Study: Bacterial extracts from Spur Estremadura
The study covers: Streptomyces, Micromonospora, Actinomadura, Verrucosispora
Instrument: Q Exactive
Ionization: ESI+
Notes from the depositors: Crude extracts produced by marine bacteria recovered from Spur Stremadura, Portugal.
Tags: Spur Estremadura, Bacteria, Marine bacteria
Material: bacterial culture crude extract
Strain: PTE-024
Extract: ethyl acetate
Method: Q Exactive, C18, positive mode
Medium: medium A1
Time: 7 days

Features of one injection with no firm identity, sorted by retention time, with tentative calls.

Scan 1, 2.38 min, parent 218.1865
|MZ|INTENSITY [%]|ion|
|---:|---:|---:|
|86.0969|25|C5H12N+|
|87.0447|2||
|128.1071|100|C7H14NO+ loss of C3H10N2O|
|129.0704|3||
|130.0738|4||
|142.0695|2||
|144.0814|1||
|145.0843|2||
|148.0844|1||
|150.0774|19||
|153.9377|1||
|156.1019|53||
|158.0812|1||
|162.0772|13||
|173.1282|4|C8H17N2O2+ loss of C2H7N|
|176.9723|2||
Assignment: Ion formula probably C10H24N3O2+.

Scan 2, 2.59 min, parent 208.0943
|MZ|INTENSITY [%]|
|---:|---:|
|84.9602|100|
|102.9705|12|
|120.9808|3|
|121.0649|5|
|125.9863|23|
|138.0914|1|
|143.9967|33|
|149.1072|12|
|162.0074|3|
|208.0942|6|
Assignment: Ion formula C9H15NNaO3+; adduct and structure open. Another ion of the same compound would help confirm this. Much of the strong signal is not assigned to this ion.

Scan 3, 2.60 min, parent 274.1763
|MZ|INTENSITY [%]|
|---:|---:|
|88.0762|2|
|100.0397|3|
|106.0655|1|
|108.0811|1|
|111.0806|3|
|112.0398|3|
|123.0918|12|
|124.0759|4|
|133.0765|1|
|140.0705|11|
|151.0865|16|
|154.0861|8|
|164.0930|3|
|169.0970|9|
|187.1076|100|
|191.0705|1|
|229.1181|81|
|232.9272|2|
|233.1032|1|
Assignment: Ranked ion formulas (unconfirmed): C12H24N3O4+ (82% of fragment height). If right, neutral C12H23N3O4, [M+H]+. Assuming C12H24N3O4+: main product ions: 229.1181 C10H17N2O4+, 187.1076 C8H15N2O3+, 169.0970 C8H13N2O2+, 154.0861 C8H12NO2+, 140.0705 C7H10NO2+, 123.0918 C7H11N2+. Precursor loses C2H7N to 229.1181.

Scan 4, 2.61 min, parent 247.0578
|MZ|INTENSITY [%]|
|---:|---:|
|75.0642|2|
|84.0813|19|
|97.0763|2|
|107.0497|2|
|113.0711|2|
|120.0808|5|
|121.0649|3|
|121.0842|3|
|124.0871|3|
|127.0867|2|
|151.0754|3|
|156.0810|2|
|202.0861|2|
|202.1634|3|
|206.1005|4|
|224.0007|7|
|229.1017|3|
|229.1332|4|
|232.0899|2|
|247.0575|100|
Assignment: Small ions: 127.0867 C6H11N2O+, 113.0711 C5H9N2O+, 107.0497 C7H7O+, 97.0763 C5H9N2+, 84.0813 C5H10N+. Commonly read as 84.0813 (lysine or pipecolate immonium), though other structures fit.

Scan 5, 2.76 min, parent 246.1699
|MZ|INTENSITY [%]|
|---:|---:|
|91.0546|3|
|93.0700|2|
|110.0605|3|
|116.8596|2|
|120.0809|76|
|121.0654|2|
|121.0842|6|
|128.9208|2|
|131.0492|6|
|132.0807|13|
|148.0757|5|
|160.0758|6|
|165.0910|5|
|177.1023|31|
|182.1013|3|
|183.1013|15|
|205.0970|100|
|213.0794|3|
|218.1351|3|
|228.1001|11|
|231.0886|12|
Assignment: Ion formula C12H24NO4+; adduct and structure open. This scan alone may not settle the call.

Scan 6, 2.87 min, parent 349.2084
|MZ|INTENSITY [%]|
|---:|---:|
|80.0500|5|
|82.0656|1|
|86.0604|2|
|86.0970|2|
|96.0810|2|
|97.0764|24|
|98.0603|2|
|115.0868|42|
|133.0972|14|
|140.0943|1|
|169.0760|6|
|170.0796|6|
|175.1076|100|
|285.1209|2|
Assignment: The ion at 175.1076 would be the monomer if this is a proton-bound dimer. Ranked ion formulas (unconfirmed): C14H29N4O6+ (97% of fragment height). If right, neutral C14H28N4O6, [M+H]+. Assuming C14H29N4O6+: fragments: 175.1076 C7H15N2O3+, 169.0760 C11H9N2+, 133.0972 C5H13N2O2+, 115.0868 C5H11N2O+, 97.0764 C5H9N2+, 80.0500 C5H6N+.

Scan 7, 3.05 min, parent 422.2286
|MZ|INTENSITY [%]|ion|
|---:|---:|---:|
|84.0447|1||
|84.0813|11|C5H10N+|
|100.0396|12|C4H6NO2+|
|112.0394|3||
|121.0649|5|C8H9O+|
|122.0965|2||
|137.1072|4||
|138.0912|5|C8H12NO+|
|140.0704|1||
|154.0861|10|C8H12NO2+|
|165.1021|17|C9H13N2O+|
|168.1016|1||
|180.1018|3||
|183.1127|3||
|201.1232|100|C9H17N2O3+|
|243.1337|79|C11H19N2O4+|
Assignment: Ion formula probably C21H32N3O6+.

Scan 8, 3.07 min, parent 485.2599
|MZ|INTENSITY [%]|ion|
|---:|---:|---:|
|84.0812|10|C5H10N+|
|100.0396|13|C4H6NO2+|
|112.0394|3||
|122.0964|2||
|137.1071|4||
|138.0912|4|C8H12NO+|
|140.0704|2||
|154.0860|10|C8H12NO2+|
|165.1020|17|C9H13N2O+|
|168.1018|1||
|183.1126|3||
|201.1231|100|C9H17N2O3+|
|243.1336|86|C11H19N2O4+|
Assignment: Ion formula probably C22H37N4O8+.

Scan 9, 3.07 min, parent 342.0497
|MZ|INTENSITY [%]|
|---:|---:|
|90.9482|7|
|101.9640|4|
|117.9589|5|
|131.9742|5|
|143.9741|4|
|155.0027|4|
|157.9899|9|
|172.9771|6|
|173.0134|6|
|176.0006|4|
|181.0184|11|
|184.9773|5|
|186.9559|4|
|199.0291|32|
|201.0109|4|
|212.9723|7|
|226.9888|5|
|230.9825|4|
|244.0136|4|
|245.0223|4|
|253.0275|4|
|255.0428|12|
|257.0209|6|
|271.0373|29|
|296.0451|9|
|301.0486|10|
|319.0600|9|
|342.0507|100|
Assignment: Reads as iron adduct ion (FeC12H18N2O6+).

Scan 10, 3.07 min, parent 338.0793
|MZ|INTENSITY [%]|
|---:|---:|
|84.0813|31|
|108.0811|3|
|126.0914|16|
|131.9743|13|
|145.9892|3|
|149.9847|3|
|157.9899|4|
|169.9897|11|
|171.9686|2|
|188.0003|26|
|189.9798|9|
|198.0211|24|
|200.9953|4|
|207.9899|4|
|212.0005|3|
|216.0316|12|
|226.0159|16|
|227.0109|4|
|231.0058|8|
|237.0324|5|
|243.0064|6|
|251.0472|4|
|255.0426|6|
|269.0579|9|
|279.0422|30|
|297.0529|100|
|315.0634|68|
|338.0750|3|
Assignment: Ion formula probably C20H13NNaO3+. Another ion of the same compound would help confirm this.

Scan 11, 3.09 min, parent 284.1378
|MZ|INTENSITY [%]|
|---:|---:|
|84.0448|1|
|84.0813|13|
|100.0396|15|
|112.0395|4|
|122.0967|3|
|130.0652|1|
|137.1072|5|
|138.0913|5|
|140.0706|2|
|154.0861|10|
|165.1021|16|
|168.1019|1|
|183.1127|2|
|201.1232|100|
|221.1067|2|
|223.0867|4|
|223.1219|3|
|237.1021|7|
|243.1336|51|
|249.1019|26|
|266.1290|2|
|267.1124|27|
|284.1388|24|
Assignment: Ion formula probably C16H18N3O2+. This scan alone may not settle the call. Much of the strong signal is not assigned to this ion.

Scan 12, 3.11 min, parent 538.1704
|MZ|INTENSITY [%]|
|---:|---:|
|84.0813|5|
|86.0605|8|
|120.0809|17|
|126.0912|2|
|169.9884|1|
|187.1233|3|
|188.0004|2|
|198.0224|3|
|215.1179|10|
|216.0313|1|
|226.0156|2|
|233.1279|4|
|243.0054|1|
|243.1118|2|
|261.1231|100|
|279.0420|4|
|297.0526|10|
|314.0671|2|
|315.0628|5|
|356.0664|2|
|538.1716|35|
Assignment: Small ions: 120.0809 C8H10N+, 86.0605 C4H8NO+. Commonly read as 120.0809 (phenylalanine immonium), though other structures fit.

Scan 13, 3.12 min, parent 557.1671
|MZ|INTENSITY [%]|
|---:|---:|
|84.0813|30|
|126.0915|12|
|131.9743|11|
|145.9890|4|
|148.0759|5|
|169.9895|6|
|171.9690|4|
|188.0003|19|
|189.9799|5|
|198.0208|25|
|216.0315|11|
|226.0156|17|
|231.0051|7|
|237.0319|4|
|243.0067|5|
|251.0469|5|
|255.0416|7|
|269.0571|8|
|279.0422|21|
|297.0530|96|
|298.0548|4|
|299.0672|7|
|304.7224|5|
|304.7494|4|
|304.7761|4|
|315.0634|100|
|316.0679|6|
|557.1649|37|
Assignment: Small ions: 126.0915 C7H12NO+, 84.0813 C5H10N+. Commonly read as 84.0813 (lysine or pipecolate immonium), though other structures fit.

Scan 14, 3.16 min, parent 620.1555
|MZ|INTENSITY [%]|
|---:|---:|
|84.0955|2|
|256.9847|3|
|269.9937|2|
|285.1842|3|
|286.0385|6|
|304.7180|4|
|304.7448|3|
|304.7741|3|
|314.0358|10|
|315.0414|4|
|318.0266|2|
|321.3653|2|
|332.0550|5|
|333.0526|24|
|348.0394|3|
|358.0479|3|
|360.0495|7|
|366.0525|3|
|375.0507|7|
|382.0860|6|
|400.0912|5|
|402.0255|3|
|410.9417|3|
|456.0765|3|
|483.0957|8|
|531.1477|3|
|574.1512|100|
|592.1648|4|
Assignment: Ranked ion formulas (unconfirmed): C23H30N3O17+ (90% of fragment height). Precursor loses CH2O2 to 574.1512.

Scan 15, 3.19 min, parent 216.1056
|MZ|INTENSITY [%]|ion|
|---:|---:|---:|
|80.0502|1||
|86.0607|1||
|97.0766|3||
|115.0869|4||
|133.0975|2||
|151.9381|2||
|156.0639|2||
|157.0324|2||
|157.0759|14||
|163.0755|1||
|167.0768|2||
|171.0551|1||
|174.0586|2||
|175.0583|1||
|175.1076|4||
|180.0845|2||
|181.0860|7||
|184.0431|2||
|198.0945|100|C10H16NOS+ loss of H2O|
|199.0970|1||
|216.1030|17|precursor|
Assignment: Ion formula probably C10H18NO2S+.
